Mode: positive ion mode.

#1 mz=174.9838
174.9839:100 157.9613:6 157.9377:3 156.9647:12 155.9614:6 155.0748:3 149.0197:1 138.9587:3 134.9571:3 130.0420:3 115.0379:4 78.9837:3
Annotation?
Likely inorganic or metal-containing ion. A better scan would help confirm this. Observed at 3.6 min.

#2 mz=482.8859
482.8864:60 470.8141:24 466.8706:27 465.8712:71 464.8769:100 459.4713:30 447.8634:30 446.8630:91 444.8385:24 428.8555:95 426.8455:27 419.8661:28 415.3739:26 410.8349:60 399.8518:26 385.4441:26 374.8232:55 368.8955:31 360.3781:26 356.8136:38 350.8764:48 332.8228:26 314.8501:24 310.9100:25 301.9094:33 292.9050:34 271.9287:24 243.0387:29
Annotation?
Precursor loses H2O to 464.8769, 2 H2O to 446.8630, 3 H2O to 428.8555. No formula scored well. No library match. Observed at 3.6 min.

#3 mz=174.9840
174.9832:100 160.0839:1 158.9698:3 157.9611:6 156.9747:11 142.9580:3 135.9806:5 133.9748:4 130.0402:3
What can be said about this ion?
Likely inorganic or metal-containing ion. A better scan would help confirm this. Observed at 3.7 min.

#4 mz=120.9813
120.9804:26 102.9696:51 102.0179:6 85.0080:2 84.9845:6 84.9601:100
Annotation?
Likely inorganic or metal-containing ion. A better scan would help confirm this. Observed at 3.7 min.

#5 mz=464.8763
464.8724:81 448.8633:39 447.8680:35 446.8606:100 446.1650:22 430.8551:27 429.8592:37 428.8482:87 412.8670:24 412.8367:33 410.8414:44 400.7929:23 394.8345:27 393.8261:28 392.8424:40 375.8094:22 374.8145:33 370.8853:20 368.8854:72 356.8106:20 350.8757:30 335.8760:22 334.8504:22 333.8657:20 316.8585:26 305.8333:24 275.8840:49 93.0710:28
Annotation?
Precursor loses 3 H2O to 410.8414. No formula scored well. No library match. Observed at 3.8 min.

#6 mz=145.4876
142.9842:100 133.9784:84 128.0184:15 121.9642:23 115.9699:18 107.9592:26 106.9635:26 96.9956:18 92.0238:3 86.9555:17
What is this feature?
Likely inorganic or metal-containing ion. Observed at 3.9 min.

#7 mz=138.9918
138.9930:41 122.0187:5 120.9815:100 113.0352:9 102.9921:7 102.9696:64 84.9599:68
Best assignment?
Probably not a sample metabolite as such: calcium adduct ion, CaCH7O5+. Observed at 4.0 min.

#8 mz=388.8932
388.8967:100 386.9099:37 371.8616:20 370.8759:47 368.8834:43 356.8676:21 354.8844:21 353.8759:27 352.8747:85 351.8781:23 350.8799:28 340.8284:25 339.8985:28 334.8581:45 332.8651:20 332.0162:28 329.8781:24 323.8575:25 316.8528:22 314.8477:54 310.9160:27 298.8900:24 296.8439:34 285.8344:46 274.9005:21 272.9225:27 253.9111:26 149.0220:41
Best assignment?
Precursor loses CH4O to 356.8676, 2 H2O to 352.8747. No formula scored well. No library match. Observed at 4.0 min.

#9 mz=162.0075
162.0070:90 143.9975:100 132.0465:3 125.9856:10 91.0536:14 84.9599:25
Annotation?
Likely inorganic or metal-containing ion. A better scan would help confirm this. Observed at 4.1 min.

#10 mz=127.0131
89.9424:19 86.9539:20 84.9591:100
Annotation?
Likely inorganic or metal-containing ion. A better scan would help confirm this. Observed at 4.1 min.

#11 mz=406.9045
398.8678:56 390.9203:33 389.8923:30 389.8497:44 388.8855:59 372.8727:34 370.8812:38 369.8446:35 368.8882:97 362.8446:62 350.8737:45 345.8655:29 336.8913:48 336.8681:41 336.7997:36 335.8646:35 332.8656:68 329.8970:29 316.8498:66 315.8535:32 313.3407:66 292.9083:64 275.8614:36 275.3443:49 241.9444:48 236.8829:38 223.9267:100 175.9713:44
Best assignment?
Precursor loses 2 H2O to 370.8812. No formula scored well. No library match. Observed at 4.2 min.

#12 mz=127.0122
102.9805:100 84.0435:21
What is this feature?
Likely inorganic or metal-containing ion. A better scan would help confirm this. Observed at 4.3 min.

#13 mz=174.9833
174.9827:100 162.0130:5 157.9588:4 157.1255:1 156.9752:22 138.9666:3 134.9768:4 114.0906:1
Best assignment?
Likely inorganic or metal-containing ion. A better scan would help confirm this. Observed at 4.3 min.

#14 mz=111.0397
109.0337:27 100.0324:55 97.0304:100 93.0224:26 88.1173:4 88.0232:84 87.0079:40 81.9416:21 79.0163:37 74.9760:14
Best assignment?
No formula scored well. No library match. Observed at 4.4 min.

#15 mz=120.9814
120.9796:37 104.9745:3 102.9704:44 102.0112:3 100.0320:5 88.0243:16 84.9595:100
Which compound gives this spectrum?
Probably not a sample metabolite as such: calcium adduct ion, CaCH5O4+. A better scan would help confirm this. Observed at 4.4 min.

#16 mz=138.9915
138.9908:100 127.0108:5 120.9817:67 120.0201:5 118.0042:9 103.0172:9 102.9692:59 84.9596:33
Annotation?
Probably not a sample metabolite as such: calcium adduct ion, CaCH7O5+. Observed at 4.4 min.

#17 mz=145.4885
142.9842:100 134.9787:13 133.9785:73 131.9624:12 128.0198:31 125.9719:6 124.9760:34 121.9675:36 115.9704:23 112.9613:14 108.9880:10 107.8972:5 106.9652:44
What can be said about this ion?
Likely inorganic or metal-containing ion. Observed at 4.4 min.

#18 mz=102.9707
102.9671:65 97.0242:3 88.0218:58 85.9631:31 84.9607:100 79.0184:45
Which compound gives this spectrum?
Likely inorganic or metal-containing ion. A better scan would help confirm this. Observed at 4.5 min.

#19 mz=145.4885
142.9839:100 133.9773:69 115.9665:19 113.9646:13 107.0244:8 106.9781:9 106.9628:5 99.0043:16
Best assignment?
Likely inorganic or metal-containing ion. A better scan would help confirm this. Observed at 4.5 min.

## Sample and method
Mass spectrometer: maXis
Study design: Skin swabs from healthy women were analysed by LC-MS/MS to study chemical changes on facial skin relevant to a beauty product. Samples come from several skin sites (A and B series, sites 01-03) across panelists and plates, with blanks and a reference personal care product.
Run type: blank
Method: C18 reverse phase, ESI positive, maXis
Dataset: Shiseido skin samples
